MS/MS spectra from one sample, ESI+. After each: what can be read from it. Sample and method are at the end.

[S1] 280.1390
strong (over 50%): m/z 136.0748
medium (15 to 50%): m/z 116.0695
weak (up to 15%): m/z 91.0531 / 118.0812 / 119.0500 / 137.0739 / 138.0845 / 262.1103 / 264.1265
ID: Fragments with one fitting formula: 116.0695 C5H10NO2+. Formula candidates: C11H22NO7+ (49% of fragment height). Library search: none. tR 0.7 min.

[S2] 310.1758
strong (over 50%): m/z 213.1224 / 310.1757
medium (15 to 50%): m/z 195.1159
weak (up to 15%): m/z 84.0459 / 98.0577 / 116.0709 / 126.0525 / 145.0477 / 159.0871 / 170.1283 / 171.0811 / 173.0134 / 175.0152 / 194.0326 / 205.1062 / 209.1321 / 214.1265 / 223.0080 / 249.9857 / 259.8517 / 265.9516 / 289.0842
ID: C15H24N3O4+; most likely C15H23N3O4 as [M+H]+. No structure assigned. A better scan would help confirm this. Estimated probability 0.75. tR 0.6 min.
Structure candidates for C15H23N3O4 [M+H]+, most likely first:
  0.16 Pro-Pro-Pro, O=C(O)C1CCCN1C(=O)C1CCCN1C(=O)C1CCCN1
  0.84 something else
Assigned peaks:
  310.1757 C15H24N3O4+ (precursor)
  213.1224 C10H17N2O3+ loss of C5H7NO
  171.0811 C12H11O+
  170.1283 C8H16N3O+
  116.0709 C5H10NO2+

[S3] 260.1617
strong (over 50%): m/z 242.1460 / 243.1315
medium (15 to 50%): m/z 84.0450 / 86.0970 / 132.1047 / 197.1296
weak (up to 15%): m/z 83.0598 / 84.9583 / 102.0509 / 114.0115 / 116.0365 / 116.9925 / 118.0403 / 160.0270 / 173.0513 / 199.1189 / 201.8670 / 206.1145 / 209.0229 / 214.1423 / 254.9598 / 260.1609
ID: Composition C11H22N3O4+; not identified further. Class: Carboxylic acids and derivatives. Estimated probability 0.97. tR 0.6 min.
Structure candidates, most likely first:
  0.22 Pyroglutamylleucine, CC(C)CC(NC(=O)C1CCC(=O)N1)C(=O)O as [M+NH4]+
  0.05 CC(C)CC(NC(=O)CCC(N)C(N)=O)C(=O)O as [M+H]+ (in silico)
  0.73 something else
Assigned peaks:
  260.1609 C11H22N3O4+ (precursor)
  243.1315 C11H19N2O4+ loss of NH3
  118.0403 C6H4N3+
  116.9925 C2HN2O4+
  86.0970 C5H12N+
  84.0450 C4H6NO+
  83.0598 C4H7N2+

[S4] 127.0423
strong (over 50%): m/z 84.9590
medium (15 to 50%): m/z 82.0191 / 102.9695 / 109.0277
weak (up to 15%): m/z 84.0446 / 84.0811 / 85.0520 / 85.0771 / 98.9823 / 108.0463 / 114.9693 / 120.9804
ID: Reads as inorganic or metal-containing ion. A better scan would help confirm this. Estimated probability 0.52. tR 1.2 min.

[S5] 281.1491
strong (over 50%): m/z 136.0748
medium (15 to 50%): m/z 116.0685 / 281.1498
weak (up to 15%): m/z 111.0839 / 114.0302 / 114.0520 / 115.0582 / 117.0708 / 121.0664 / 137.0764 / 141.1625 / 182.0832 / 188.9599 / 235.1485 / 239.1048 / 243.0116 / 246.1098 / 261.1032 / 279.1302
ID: Tentatively Tyrosyl-Valine, CC(C)C(NC(=O)C(N)Cc1ccc(O)cc1)C(=O)O or a related isomer (C14H20N2O4, [M+H]+). Class: Carboxylic acids and derivatives. Estimated probability 0.58. tR 0.7 min.
Structure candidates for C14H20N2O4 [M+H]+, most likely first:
  0.41 Tyrosyl-Valine, CC(C)C(NC(=O)C(N)Cc1ccc(O)cc1)C(=O)O
  0.03 CCOC(=O)C(C)NC(=O)C(N)Cc1ccc(O)cc1
  0.56 something else
Assigned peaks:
  281.1498 C14H21N2O4+ (precursor)
  136.0748 C8H10NO+

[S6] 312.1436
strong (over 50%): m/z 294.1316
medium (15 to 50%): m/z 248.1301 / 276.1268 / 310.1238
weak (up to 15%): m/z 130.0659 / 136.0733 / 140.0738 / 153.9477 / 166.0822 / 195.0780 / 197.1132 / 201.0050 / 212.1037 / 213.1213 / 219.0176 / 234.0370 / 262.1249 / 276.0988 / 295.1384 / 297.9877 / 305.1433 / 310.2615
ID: C15H22NO6+; most likely C15H21NO6 as [M+H]+. No structure assigned. A better scan would help confirm this. Estimated probability 0.70. tR 0.9 min.
Assigned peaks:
  294.1316 C15H20NO5+ loss of H2O
  130.0659 C9H8N+

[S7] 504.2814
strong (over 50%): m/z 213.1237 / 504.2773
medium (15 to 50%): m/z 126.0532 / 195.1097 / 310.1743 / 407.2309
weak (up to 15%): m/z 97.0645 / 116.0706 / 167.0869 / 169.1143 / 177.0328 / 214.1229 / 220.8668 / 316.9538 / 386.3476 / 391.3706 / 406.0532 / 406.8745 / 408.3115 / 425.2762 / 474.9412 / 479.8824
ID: Ion formula probably C25H38N5O6+. A better scan would help confirm this. Estimated probability 0.70. tR 1.3 min.
Structure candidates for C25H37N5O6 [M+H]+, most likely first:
  0.10 O=C(O)C1CCCN1C(=O)C1CCCN1C(=O)C1CCCN1C(=O)C1CCCN1C(=O)C1CCCN1
  0.90 something else
Assigned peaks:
  504.2773 C25H38N5O6+ (precursor)
  310.1743 C15H24N3O4+
  214.1229 C14H16NO+
  213.1237 C10H17N2O3+
  116.0706 C5H10NO2+
  97.0645 C6H9O+

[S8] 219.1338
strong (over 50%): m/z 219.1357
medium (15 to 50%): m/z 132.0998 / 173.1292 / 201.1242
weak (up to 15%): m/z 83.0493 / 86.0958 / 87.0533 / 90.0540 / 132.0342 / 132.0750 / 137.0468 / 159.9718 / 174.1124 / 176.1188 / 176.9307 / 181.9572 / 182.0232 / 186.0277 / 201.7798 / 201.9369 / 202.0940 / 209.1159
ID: Mass differences fit CH3NO to 174.1124. Fragments with one fitting formula: 90.0540 C3H8NO2+, 86.0958 C5H12N+. Commonly read as 86.0958 (leucine or isoleucine immonium), though other structures fit. No formula scored well. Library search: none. tR 0.6 min.

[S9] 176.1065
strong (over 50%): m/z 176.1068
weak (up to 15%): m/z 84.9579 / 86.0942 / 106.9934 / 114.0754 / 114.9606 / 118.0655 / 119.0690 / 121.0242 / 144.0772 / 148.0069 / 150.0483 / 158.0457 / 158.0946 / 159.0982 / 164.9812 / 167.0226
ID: Composition C11H14NO+; not identified further. A better scan would help confirm this. tR 0.7 min.

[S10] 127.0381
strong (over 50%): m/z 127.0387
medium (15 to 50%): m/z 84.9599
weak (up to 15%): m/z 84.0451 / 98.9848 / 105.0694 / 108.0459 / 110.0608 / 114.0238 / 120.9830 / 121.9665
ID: Ion formula probably C6H7O3+. A better scan would help confirm this. tR 0.6 min.

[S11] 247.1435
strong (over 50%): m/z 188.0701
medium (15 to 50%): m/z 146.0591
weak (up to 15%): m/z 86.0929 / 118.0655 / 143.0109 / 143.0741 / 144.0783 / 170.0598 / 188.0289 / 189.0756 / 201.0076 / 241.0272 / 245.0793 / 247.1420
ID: Composition C14H19N2O2+; not identified further. A better scan would help confirm this. Estimated probability 0.94. tR 1.4 min.
Assigned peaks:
  247.1420 C14H19N2O2+ (precursor)
  188.0701 C11H10NO2+ loss of C3H9N
  170.0598 C11H8NO+ loss of C3H11NO
  146.0591 C9H8NO+
  118.0655 C8H8N+

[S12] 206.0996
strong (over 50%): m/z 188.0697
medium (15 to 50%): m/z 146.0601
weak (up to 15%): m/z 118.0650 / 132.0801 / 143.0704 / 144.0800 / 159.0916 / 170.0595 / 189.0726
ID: Fragments with one fitting formula: 144.0800 C10H10N+, 132.0801 C9H10N+, 118.0650 C8H8N+. No formula scored well. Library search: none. tR 1.0 min.

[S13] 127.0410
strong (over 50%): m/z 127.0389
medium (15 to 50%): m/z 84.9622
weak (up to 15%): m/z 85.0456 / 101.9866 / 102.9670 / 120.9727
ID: Reads as inorganic or metal-containing ion. A better scan would help confirm this. Estimated probability 0.73. tR 1.1 min.

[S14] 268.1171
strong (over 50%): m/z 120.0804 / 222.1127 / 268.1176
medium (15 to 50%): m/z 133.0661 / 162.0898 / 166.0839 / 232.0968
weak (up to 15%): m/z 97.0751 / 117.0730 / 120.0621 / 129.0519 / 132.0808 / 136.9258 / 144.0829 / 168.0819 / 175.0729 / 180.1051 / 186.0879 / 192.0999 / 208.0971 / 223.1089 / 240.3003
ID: C13H18NO5+; most likely C13H17NO5 as [M+H]+. No structure assigned. Estimated probability 0.81. tR 0.6 min.
Assigned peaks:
  268.1176 C13H18NO5+ (precursor)
  232.0968 C13H14NO3+ loss of 2 H2O
  222.1127 C12H16NO3+ loss of CH2O2
  208.0971 C11H14NO3+ loss of C2H4O2
  192.0999 C11H14NO2+ loss of C2H4O3
  162.0898 C10H12NO+
  132.0808 C9H10N+
  120.0804 C8H10N+

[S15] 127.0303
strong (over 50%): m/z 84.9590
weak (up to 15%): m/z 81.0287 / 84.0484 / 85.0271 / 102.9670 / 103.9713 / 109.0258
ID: Reads as inorganic or metal-containing ion. Estimated probability 0.80. tR 1.2 min.

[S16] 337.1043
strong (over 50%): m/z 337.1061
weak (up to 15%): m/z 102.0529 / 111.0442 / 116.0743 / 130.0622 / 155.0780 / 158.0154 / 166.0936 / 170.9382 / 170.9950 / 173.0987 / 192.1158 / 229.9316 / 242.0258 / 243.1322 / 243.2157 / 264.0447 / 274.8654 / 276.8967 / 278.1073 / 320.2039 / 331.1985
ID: Ion formula probably C18H18NaO5+. Another ion of the same compound would help confirm this. tR 0.6 min.

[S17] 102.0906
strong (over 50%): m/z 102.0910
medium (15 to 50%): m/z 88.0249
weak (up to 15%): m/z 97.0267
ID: Composition C5H12NO+; not identified further. A better scan would help confirm this. tR 0.8 min.

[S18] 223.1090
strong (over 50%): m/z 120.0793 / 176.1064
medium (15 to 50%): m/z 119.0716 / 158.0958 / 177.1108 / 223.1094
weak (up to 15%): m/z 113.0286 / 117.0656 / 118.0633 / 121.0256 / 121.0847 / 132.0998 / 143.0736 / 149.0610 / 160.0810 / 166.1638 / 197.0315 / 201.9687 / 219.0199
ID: C11H15N2O3+; most likely C11H14N2O3 as [M+H]+. No structure assigned. tR 0.7 min.

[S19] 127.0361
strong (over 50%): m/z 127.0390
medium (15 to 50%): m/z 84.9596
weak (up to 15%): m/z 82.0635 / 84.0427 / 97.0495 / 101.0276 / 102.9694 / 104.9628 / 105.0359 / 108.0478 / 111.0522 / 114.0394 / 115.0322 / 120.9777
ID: Reads as inorganic or metal-containing ion. A better scan would help confirm this. Estimated probability 0.71. tR 0.8 min.

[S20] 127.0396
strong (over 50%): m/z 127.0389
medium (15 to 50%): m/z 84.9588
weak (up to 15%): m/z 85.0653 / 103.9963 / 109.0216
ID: Ion formula probably C6H7O3+. A better scan would help confirm this. tR 1.3 min.

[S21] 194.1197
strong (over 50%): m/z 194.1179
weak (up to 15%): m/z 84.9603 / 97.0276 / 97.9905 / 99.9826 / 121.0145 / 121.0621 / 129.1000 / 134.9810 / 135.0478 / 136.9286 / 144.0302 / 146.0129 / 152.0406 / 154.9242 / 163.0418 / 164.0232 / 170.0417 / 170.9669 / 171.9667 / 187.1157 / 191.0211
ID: Ion formula probably C11H16NO2+. A better scan would help confirm this. tR 0.9 min.

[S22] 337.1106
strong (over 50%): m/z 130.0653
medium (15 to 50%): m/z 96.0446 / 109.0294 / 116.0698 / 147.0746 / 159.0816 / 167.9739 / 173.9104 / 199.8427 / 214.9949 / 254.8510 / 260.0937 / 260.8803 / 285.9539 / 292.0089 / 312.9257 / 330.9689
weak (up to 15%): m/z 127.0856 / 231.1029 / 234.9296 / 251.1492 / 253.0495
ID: Fragments with one fitting formula: 147.0746 C5H11N2O3+, 130.0653 C9H8N+, 116.0698 C5H10NO2+. Commonly read as 130.0653 (indole methylene), though other structures fit. No formula scored well. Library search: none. tR 1.2 min.

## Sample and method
Sample origin: Homo sapiens
Acquired on: impact
Method: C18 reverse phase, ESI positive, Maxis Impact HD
Clinical group: healthy
Time: day 12
Material: feces
Extract: ethanol-water (9:1)
Project: Malawi Legume Study
